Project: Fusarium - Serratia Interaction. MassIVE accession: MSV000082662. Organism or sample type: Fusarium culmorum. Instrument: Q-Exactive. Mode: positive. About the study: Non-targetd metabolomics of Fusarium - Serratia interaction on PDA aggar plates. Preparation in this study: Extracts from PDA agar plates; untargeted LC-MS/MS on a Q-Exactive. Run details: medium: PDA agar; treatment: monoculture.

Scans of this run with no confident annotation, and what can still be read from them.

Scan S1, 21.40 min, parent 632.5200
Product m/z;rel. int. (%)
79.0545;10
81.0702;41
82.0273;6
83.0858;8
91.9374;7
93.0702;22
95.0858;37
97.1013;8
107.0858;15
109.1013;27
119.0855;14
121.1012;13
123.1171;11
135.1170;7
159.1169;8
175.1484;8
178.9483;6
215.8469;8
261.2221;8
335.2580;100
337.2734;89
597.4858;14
Low-mass fragments fit 159.1169 C12H15+, 135.1170 C10H15+, 123.1171 C9H15+, 121.1012 C9H13+, 119.0855 C9H11+, 109.1013 C8H13+, 107.0858 C8H11+, 97.1013 C7H13+, 95.0858 C7H11+, 93.0702 C7H9+, 83.0858 C6H11+, 81.0702 C6H9+, 79.0545 C6H7+. No formula scored well. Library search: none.

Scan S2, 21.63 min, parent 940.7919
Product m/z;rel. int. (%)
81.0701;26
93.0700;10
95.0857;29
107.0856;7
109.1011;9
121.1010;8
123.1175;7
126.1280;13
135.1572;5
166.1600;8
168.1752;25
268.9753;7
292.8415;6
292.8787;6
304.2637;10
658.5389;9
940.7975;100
Ion formula probably C57H107NNaO7+. Another ion of the same compound would help confirm this. (p = 0.62).
Peak formulas, by exact mass: 81.0701 C6H9+; 93.0700 C7H9+; 95.0857 C7H11+; 107.0856 C8H11+; 109.1011 C8H13+; 121.1010 C9H13+; 123.1175 C9H15+; 126.1280 C8H16N+; 166.1600 C11H20N+; 168.1752 C11H22N+; 304.2637 C20H34NO+; 940.7975 precursor

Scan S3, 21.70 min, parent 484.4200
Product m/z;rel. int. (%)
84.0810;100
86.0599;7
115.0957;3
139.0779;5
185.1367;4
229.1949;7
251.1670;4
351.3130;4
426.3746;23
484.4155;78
Low-mass fragments fit 86.0599 C4H8NO+, 84.0810 C5H10N+. Possible markers: 84.0810 (lysine or pipecolate immonium). Candidate ion formulas, none certain: C29H58NO2S+ 0.20. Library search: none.
